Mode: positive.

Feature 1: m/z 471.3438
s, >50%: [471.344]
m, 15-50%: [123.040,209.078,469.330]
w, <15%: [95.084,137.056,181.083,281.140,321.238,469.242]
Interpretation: No confident match or formula. RT = 8.2 min

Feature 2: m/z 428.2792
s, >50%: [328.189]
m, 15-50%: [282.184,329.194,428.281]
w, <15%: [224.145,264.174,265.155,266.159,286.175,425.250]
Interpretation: Unknown. RT = 7.0 min

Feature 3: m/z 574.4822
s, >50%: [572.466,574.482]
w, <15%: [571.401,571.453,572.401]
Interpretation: Ranked ion formulas (unconfirmed): C36H64NO4+ (42% of fragment height). RT = 6.9 min

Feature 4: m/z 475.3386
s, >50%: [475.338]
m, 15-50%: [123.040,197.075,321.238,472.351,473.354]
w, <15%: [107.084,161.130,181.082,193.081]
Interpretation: Fragments with one fitting formula: 107.084 C8H11+. RT = 8.2 min

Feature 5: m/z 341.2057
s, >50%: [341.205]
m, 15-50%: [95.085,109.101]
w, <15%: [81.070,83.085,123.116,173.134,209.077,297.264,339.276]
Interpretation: [M+H]+ of C17H28N2O5; a weak lead is Perindoprilat, CCCC(NC(C)C(=O)N1C(C(=O)O)CC2CCCCC21)C(=O)O or something close to it. The call may need more than this one scan. Estimated probability 0.51. RT = 7.1 min.
Possible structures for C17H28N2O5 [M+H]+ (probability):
Perindoprilat, CCCC(NC(C)C(=O)N1C(C(=O)O)CC2CCCCC21)C(=O)O 0.51
other 0.49
Peak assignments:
m/z 83.085 C6H11+
m/z 95.085 C7H11+
m/z 109.101 C8H13+
m/z 123.116 C9H15+
m/z 341.205 C17H29N2O5+ (precursor)

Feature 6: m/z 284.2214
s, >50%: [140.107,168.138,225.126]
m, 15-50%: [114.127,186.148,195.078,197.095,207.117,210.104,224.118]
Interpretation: C16H30NO3+; most likely C16H29NO3 as [M+H]+. No structure assigned. Some main peaks are unassigned, so the spectrum may be mixed. RT = 5.8 min

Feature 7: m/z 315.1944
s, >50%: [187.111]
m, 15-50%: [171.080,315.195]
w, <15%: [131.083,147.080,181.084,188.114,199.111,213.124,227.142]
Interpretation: [M+H]+ of C20H26O3; best candidate, uncertain: CC(C)c1ccc2c(c1)C(=O)CC1C(C)(C(=O)O)CCCC21C. Likely class: Prenol lipids. Estimated probability 0.65. RT = 8.1 min.
Possible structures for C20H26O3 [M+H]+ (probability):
CC(C)c1ccc2c(c1)C(=O)CC1C(C)(C(=O)O)CCCC21C 0.65
CC(C)c1ccc2c(c1)C(=O)CC1C(C)(C)CCCC21C(=O)O 0.06
CC(C)c1ccc2c(c1)C(=O)CC1C(C)(OC=O)CCCC21C 0.05
CC(C)c1ccc2c(c1)CC(=O)C1C(C)(C(=O)O)CCCC21C 0.04
CC(C)c1ccc2c(c1)C(=O)CC1(C)C(C(=O)O)CCCC21C 0.04
other 0.16
Peak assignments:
m/z 147.080 C10H11O+ loss of C10H16O2
m/z 171.080 C12H11O+ loss of C8H16O2
m/z 181.084 C10H13O3+ loss of C10H14
m/z 187.111 C13H15O+ loss of C7H12O2
m/z 199.111 C14H15O+ loss of C6H12O2
m/z 227.142 C16H19O+ loss of C4H8O2
m/z 315.195 C20H27O3+ (precursor)

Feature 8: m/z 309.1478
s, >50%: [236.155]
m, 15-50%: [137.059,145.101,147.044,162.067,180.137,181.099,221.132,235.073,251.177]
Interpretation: Tentative composition C20H21O3+. Estimated probability 0.70. RT = 5.4 min.
Peak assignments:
m/z 137.059 C8H9O2+ loss of C12H12O
m/z 145.101 C11H13+ loss of C9H8O3
m/z 147.044 C9H7O2+ loss of C11H14O
m/z 162.067 C10H10O2+•
m/z 181.099 C14H13+ loss of C6H8O3
m/z 221.132 C17H17+ loss of C3H4O3
m/z 235.073 C16H11O2+ loss of C4H10O
m/z 236.155 C18H20+•

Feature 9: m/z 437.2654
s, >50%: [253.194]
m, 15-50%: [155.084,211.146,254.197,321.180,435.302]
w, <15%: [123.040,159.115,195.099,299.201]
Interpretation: Tentative composition C26H38NaO4+. Estimated probability 0.72. RT = 8.0 min.
Possible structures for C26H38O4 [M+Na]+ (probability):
gestonorone caproate, CCCCCC(=O)OC1(C(C)=O)CCC2C3CCC4=CC(=O)CCC4C3CCC21C 0.36
other 0.64
Peak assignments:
m/z 123.040 C5H8NaO2+
m/z 155.084 C12H11+
m/z 195.099 C9H16NaO3+
m/z 253.194 C19H25+ loss of C7H13NaO4
m/z 321.180 C20H26NaO2+ loss of C6H12O2

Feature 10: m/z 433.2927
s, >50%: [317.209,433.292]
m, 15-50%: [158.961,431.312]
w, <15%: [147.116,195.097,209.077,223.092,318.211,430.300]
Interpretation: Tentative composition C26H41O5+. RT = 7.9 min

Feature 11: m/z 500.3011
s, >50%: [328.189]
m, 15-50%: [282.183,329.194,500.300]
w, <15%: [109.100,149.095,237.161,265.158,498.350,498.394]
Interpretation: Fragments with one fitting formula: 149.095 C10H13O+. RT = 6.1 min

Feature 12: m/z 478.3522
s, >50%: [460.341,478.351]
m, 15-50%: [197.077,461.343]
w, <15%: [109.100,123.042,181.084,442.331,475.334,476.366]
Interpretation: Tentative composition C28H48NO5+. RT = 7.7 min

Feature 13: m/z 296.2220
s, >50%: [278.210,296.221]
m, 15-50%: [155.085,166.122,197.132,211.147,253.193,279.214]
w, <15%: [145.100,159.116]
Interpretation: Precursor loses H2O to 278.210. Fragments with one fitting formula: 166.122 C10H16NO+. RT = 6.2 min

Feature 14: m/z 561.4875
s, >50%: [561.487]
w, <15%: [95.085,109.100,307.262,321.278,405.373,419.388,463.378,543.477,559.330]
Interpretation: Composition C36H65O4+; not identified further. Likely class: Fatty Acyls. Estimated probability 0.99. RT = 6.8 min.
Peak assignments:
m/z 95.085 C7H11+
m/z 109.100 C8H13+
m/z 307.262 C20H35O2+
m/z 321.278 C21H37O2+
m/z 419.388 C28H51O2+ loss of C8H14O2
m/z 463.378 C29H51O4+ loss of C7H14
m/z 561.487 C36H65O4+ (precursor)

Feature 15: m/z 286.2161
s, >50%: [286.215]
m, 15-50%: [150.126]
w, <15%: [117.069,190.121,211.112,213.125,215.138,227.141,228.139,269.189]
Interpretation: Precursor loses NH3 to 269.189, C3H9N to 227.141. Fragments with one fitting formula: 117.069 C9H9+. RT = 6.2 min

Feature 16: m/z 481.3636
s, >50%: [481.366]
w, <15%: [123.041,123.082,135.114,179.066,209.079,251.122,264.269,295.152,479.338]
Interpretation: No annotation. RT = 8.3 min

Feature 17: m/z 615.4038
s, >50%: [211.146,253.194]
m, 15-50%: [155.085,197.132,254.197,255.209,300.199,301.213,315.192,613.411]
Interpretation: Fragments with one fitting formula: 155.085 C12H11+. RT = 7.8 min

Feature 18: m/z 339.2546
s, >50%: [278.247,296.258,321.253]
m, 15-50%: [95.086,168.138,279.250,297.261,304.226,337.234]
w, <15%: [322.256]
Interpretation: Fragments with one fitting formula: 95.086 C7H11+. RT = 6.2 min

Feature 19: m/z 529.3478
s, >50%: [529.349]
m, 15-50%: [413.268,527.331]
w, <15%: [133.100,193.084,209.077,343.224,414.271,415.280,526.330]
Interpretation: Tentative composition C30H50NaO6+. RT = 6.9 min

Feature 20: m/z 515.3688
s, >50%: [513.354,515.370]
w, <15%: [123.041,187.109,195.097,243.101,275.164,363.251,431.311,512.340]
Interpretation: Tentative composition C30H52NaO5+. RT = 6.7 min

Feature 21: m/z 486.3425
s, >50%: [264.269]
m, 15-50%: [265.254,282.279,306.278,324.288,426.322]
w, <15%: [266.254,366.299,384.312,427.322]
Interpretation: Tentative composition C26H48NO7+. A better scan would help confirm this. RT = 8.3 min

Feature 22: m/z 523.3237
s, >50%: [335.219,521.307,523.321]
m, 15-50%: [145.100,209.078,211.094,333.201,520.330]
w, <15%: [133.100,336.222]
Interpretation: Tentative composition C27H48NaO8+. A better scan would help confirm this. Estimated probability 0.62. RT = 6.1 min.
Peak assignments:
m/z 145.100 C11H13+
m/z 209.078 C9H14NaO4+
m/z 333.201 C18H30NaO4+ loss of C9H18O4
m/z 523.321 C27H48NaO8+ (precursor)

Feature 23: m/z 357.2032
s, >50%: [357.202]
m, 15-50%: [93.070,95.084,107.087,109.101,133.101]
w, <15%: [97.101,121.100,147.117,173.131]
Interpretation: Tentative composition C20H30NaO4+. Estimated probability 0.66. RT = 6.1 min.
Peak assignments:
m/z 93.070 C7H9+
m/z 97.101 C7H13+
m/z 109.101 C8H13+
m/z 121.100 C9H13+
m/z 173.131 C13H17+ loss of C7H13NaO4
m/z 357.202 C20H30NaO4+ (precursor)

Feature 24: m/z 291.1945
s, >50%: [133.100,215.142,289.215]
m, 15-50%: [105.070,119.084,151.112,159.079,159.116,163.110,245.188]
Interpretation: Composition C18H27O3+; not identified further. Estimated probability 1.00. RT = 5.8 min.
Peak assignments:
m/z 105.070 C8H9+ loss of C10H18O3
m/z 119.084 C9H11+ loss of C9H16O3
m/z 151.112 C10H15O+ loss of C8H12O2
m/z 159.079 C11H11O+ loss of C7H16O2
m/z 159.116 C12H15+ loss of C6H12O3
m/z 163.110 C11H15O+ loss of C7H12O2
m/z 215.142 C15H19O+ loss of C3H8O2
m/z 245.188 C17H25O+ loss of CH2O2

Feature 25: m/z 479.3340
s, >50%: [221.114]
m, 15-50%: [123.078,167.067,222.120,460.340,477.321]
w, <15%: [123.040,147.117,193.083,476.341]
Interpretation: Fragments with one fitting formula: 147.117 C11H15+. RT = 7.8 min

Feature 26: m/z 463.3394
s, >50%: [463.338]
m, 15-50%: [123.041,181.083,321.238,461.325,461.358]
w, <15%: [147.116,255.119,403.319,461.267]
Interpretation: Tentative composition C28H47O5+. RT = 8.3 min

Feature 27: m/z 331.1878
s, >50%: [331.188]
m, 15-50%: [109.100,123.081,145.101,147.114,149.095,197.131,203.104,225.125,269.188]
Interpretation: Tentative composition C20H27O4+. A better scan would help confirm this. Estimated probability 0.79. RT = 6.4 min.
Peak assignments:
m/z 109.100 C8H13+
m/z 145.101 C11H13+ loss of C9H14O4
m/z 149.095 C10H13O+ loss of C10H14O3
m/z 197.131 C15H17+ loss of C5H10O4
m/z 269.188 C19H25O+ loss of CH2O3
m/z 331.188 C20H27O4+ (precursor)

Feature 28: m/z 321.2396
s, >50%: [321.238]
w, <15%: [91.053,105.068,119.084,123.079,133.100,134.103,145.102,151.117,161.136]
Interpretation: Tentative composition C18H34NaO3+. Another ion of the same compound would help confirm this. RT = 7.4 min

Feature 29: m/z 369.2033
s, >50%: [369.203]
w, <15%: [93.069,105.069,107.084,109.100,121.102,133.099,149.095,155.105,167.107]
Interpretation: Tentative composition C21H30NaO4+. Estimated probability 0.66. RT = 5.4 min.
Possible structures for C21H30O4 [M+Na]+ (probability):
Corticosterone, CC12CCC(=O)C=C1CCC1C2C(O)CC2(C)C(C(=O)CO)CCC12 0.14
Algestone, CC(=O)C1(O)C(O)CC2C3CCC4=CC(=O)CCC4(C)C3CCC21C 0.05
other 0.81
Peak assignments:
m/z 93.069 C7H9+
m/z 105.069 C8H9+
m/z 107.084 C8H11+
m/z 109.100 C8H13+
m/z 149.095 C10H13O+
m/z 155.105 C9H15O2+
m/z 369.203 C21H30NaO4+ (precursor)

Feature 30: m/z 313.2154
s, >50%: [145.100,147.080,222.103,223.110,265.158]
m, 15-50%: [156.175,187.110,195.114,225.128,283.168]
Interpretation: Composition C21H29O2+; not identified further. RT = 6.5 min

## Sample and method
Sample origin: Mus musculus
MS platform: maXis
Preparation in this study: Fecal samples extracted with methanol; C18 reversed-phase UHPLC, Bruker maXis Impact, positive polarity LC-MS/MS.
Study design: Fecal metabolomics of mice to study how APE1 protects the digestive tract from DNA damage initiated by bacterial infection. Mouse groups (wild type, heterozygous, and other genotypes) were sampled at several weeks.
This injection: method: C18 RP-UHPLC, positive mode, maXis Impact; extract: methanol; material: feces
Dataset: SEED Mouse Fecal
Keywords: mouse, fecal, SEED
